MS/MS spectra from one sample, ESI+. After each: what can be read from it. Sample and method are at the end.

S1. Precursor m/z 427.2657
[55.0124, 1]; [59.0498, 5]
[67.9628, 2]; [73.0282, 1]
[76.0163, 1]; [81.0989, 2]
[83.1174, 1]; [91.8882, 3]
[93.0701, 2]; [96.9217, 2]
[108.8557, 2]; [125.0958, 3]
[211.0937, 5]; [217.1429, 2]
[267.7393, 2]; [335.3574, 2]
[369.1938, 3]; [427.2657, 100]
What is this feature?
Composition C21H40NaO7+; not identified further. Another ion of the same compound would help confirm this. Observed at 231 s.

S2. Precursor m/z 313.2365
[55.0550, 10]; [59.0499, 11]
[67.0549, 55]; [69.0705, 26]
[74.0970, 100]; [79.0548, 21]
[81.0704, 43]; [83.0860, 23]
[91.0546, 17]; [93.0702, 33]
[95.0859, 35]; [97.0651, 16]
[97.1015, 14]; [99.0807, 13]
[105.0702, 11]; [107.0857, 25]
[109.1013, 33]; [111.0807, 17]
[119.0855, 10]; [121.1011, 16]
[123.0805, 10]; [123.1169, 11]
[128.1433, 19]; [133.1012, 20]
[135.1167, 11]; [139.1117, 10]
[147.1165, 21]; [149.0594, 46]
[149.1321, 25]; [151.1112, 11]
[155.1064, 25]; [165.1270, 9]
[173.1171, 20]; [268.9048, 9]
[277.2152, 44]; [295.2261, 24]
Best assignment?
C18H33O4+; most likely C18H32O4 as [M+H]+. No structure assigned. Observed at 232 s.
Peaks: 55.0550 C4H7+ | 59.0499 C3H7O+ | 67.0549 C5H7+ | 69.0705 C5H9+ | 79.0548 C6H7+ | 81.0704 C6H9+ | 83.0860 C6H11+ | 91.0546 C7H7+ | 93.0702 C7H9+ | 95.0859 C7H11+ | 97.0651 C6H9O+ | 97.1015 C7H13+ | 99.0807 C6H11O+ | 105.0702 C8H9+ | 107.0857 C8H11+ | 109.1013 C8H13+ | 111.0807 C7H11O+ | 119.0855 C9H11+ | 121.1011 C9H13+ | 123.0805 C8H11O+ | 123.1169 C9H15+ | 133.1012 C10H13+ | 135.1167 C10H15+ | 139.1117 C9H15O+ | 147.1165 C11H15+ | 149.0594 C9H9O2+ | 149.1321 C11H17+ | 151.1112 C10H15O+ | 155.1064 C9H15O2+ | 165.1270 C11H17O+ | 173.1171 C9H17O3+ | 295.2261 C18H31O3+ (H2O lost)

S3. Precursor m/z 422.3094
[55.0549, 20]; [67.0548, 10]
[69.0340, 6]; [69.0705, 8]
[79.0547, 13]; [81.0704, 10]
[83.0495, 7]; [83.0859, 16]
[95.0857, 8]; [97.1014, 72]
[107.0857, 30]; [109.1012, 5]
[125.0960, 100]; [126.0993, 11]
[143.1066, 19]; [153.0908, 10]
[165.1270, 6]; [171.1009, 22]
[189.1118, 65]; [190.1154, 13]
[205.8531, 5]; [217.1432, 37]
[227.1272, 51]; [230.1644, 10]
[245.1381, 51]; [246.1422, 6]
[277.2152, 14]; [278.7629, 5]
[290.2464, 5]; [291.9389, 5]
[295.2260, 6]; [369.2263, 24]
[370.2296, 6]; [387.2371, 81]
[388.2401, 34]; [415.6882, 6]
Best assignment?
C21H44NO7+; most likely C21H40O7 as [M+NH4]+. No structure assigned. This scan alone may not settle the call. Observed at 232 s.
Peaks: 55.0549 C4H7+ | 67.0548 C5H7+ | 69.0340 C4H5O+ | 69.0705 C5H9+ | 79.0547 C6H7+ | 81.0704 C6H9+ | 83.0495 C5H7O+ | 83.0859 C6H11+ | 95.0857 C7H11+ | 97.1014 C7H13+ | 107.0857 C8H11+ | 109.1012 C8H13+ | 125.0960 C8H13O+ | 143.1066 C8H15O2+ | 153.0908 C9H13O2+ | 165.1270 C11H17O+ | 171.1009 C9H15O3+ | 189.1118 C9H17O4+ | 217.1432 C11H21O4+ | 227.1272 C12H19O4+ | 295.2260 C18H31O3+

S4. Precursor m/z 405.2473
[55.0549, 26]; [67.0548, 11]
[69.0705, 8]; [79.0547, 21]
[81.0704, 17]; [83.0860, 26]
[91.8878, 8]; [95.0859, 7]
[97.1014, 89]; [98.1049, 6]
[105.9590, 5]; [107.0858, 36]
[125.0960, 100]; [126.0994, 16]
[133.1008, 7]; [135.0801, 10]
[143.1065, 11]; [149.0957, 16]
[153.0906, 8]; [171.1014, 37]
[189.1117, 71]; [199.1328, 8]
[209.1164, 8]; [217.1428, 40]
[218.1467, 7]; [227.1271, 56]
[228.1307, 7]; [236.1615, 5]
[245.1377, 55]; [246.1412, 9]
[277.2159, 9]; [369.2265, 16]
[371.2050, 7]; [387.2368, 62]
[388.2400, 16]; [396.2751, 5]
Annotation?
Best ion formula, uncertain: C20H37O8+. Observed at 233 s.
Peaks: 55.0549 C4H7+ | 67.0548 C5H7+ | 69.0705 C5H9+ | 79.0547 C6H7+ | 81.0704 C6H9+ | 83.0860 C6H11+ | 95.0859 C7H11+ | 97.1014 C7H13+ | 107.0858 C8H11+ | 125.0960 C8H13O+ | 133.1008 C10H13+ | 135.0801 C9H11O+ | 143.1065 C8H15O2+ | 149.0957 C10H13O+ | 153.0906 C9H13O2+ | 171.1014 C9H15O3+ | 189.1117 C9H17O4+ | 199.1328 C11H19O3+ | 209.1164 C12H17O3+ | 217.1428 C11H21O4+ | 227.1271 C12H19O4+ | 245.1377 C12H21O5+ | 277.2159 C18H29O2+ | 369.2265 C20H33O6+ (2 H2O lost)

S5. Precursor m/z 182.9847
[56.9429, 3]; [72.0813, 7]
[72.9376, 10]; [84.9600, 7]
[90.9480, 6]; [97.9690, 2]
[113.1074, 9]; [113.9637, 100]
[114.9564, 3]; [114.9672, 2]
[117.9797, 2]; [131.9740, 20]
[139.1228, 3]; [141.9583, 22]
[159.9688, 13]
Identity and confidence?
Likely inorganic or metal-containing ion. Observed at 235 s.

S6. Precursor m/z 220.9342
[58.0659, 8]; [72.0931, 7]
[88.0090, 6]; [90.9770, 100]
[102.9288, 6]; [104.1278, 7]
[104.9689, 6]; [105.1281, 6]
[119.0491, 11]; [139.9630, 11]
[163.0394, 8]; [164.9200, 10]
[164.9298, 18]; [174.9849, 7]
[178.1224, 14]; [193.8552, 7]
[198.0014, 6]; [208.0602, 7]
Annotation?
Likely inorganic or metal-containing ion. Observed at 237 s.

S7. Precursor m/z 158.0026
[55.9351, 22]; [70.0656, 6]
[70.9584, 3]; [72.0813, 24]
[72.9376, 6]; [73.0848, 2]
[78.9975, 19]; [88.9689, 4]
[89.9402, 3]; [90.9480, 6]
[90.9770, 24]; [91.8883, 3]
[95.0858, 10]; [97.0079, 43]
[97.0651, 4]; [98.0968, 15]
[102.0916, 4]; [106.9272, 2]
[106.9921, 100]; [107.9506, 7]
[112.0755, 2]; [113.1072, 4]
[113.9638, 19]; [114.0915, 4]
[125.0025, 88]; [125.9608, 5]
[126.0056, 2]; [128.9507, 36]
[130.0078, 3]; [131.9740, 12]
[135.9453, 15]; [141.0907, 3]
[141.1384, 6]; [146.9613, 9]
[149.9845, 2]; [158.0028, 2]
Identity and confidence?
Not annotated. Observed at 237 s.

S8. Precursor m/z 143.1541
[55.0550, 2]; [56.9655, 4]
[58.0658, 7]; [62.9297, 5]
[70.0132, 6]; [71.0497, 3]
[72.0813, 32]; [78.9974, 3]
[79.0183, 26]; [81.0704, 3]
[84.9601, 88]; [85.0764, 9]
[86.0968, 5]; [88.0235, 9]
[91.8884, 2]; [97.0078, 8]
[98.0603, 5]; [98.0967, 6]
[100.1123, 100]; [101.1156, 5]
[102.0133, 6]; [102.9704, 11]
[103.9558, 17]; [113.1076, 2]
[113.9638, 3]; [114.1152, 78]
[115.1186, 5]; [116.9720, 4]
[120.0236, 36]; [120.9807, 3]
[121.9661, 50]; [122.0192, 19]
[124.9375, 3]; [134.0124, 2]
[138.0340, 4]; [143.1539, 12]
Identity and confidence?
C8H19N2+; most likely C8H18N2 as [M+H]+. No structure assigned. Much of the strong signal is not assigned to this ion. Observed at 237 s.

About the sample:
Species: Homo sapiens
Acquired on: Q Exactive
Study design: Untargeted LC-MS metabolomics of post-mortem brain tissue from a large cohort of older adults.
Material: brain tissue
Project: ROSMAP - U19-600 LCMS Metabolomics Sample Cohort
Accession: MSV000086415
